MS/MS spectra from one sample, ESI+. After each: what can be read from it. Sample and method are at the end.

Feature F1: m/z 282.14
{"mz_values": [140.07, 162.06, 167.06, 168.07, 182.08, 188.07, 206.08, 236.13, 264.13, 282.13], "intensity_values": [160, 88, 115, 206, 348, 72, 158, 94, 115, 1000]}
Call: Best ion formula, uncertain: C14H20NO5+. Confidence 0.86. tR 117 s.

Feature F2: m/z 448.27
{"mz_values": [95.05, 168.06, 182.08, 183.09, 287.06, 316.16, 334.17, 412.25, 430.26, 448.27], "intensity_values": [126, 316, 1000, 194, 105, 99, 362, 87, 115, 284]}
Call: C25H38NO6+; most likely C25H37NO6 as [M+H]+. No structure assigned. Confidence 0.82. tR 157 s.

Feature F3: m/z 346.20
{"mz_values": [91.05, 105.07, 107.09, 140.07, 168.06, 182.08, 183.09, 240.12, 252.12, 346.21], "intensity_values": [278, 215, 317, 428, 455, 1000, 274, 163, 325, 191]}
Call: Best ion formula, uncertain: C20H28NO4+. Confidence 0.57. tR 179 s.

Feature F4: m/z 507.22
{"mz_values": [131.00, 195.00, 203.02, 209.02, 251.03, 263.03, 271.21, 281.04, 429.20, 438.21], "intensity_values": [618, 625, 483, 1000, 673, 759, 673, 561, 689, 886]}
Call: Best ion formula, uncertain: C24H36NaO10+. This scan alone may not settle the call. tR 183 s.

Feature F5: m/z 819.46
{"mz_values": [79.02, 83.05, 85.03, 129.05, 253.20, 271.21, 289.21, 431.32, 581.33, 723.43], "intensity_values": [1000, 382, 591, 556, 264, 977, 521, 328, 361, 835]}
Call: Best ion formula, uncertain: C42H68NaO14+. This ion alone may not settle the call. Confidence 0.73. tR 184 s.

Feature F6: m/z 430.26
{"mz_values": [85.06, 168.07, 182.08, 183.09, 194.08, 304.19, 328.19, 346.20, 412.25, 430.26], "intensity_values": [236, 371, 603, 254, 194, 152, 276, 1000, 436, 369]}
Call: C25H36NO5+; most likely C25H35NO5 as [M+H]+. No structure assigned. Confidence 0.90. tR 185 s.

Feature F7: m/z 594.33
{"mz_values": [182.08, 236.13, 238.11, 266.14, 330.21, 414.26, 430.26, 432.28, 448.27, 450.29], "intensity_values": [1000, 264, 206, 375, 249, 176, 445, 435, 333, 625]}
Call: Best ion formula, uncertain: C31H48NO10+. Confidence 0.61. tR 185 s.
Structure candidates for C31H47NO10 [M+H]+, most likely first: COc1nc(CC=C(C)CC=CC(C)=CC(C)C(OC2OC(CO)C(O)C(O)C2O)C(C)=CCO)c(C)c(O)c1OC, p=19%; Piericidin C1 10-O-glucoside, COc1nc(CC=C(C)CC=CC(C)=CC(C)C(OC2OC(CO)C(O)C(O)C2O)C2(C)OC2C)c(C)c(O)c1OC, p=10%; other, p=71%

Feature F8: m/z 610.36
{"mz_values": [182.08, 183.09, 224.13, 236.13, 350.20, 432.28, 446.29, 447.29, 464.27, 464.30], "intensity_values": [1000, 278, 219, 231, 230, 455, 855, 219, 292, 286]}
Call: C32H52NO10+; most likely C32H51NO10 as [M+H]+. No structure assigned. This scan alone may not settle the call. Confidence 0.76. tR 194 s.

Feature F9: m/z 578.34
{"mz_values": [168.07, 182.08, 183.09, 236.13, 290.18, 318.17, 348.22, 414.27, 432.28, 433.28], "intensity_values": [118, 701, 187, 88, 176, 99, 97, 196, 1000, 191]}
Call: C31H48NO9+; most likely C31H47NO9 as [M+H]+. No structure assigned. Confidence 0.83. tR 212 s.
Structure candidates for C31H47NO9 [M+H]+, most likely first: Glucopiericidin B, CC=C(C)C(O)C(C)C=C(C)C=CCC(C)=CCc1nc(OC)c(OC)c(OC2OC(CO)C(O)C(O)C2O)c1C, p=14%; COc1nc(CC=C(C)CC=CC(C)=CC(C)C(O)C2(C)OC2C)c(C)c(OC2OC(C)C(O)C(O)C2O)c1OC (in silico), p=4%; CC=C(CO)C(O)C(C)C=C(C)C=CCC(C)=CCc1nc(OC)c(OC)c(OC2OC(C)C(O)C(O)C2O)c1C (in silico), p=4%; other, p=78%

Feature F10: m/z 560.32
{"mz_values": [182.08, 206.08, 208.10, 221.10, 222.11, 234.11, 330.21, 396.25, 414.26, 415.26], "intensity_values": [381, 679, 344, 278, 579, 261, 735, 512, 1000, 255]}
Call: Best ion formula, uncertain: C31H46NO8+. Confidence 0.68. tR 226 s.

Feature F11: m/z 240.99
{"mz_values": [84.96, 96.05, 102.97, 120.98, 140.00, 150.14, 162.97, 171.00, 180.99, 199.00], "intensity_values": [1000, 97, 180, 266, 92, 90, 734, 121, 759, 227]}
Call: Reads as inorganic or metal-containing ion. Confidence 0.80. tR 226 s.

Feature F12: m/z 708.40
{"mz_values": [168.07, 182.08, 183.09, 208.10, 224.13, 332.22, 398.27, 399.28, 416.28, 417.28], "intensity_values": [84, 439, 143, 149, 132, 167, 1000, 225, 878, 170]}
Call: Best ion formula, uncertain: C37H58NO12+. Confidence 0.61. tR 227 s.

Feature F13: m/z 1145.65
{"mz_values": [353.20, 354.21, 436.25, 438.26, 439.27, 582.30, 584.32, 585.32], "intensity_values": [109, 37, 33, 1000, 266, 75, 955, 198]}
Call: Best ion formula, uncertain: C62H94N2NaO16+. This ion alone may not settle the call. tR 239 s.

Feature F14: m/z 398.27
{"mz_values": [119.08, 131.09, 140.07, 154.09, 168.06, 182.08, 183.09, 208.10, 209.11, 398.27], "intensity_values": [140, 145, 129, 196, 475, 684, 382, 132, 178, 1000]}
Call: Best ion formula, uncertain: C25H36NO3+. This ion alone may not settle the call. Confidence 0.80. tR 239 s.

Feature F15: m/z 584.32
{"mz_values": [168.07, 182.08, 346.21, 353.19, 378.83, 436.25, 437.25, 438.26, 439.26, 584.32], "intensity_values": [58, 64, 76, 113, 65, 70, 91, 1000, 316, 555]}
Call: [M+Na]+ of C31H47NO8; a weak lead is 3'-Deoxytalopiericidin A1, CC=C(C)C(O)C(C)C=C(C)C=CCC(C)=CCc1nc(OC)c(OC)c(OC2OC(C)C(O)C(O)C2O)c1C or something close to it. Confidence 0.52. tR 240 s.
Structure candidates for C31H47NO8 [M+Na]+, most likely first: 3'-Deoxytalopiericidin A1, CC=C(C)C(O)C(C)C=C(C)C=CCC(C)=CCc1nc(OC)c(OC)c(OC2OC(C)C(O)C(O)C2O)c1C, p=52%; other, p=48%

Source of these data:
Instrument: Maxis II HD Bruker q-TOF
Sample metadata: run type: standard
Study: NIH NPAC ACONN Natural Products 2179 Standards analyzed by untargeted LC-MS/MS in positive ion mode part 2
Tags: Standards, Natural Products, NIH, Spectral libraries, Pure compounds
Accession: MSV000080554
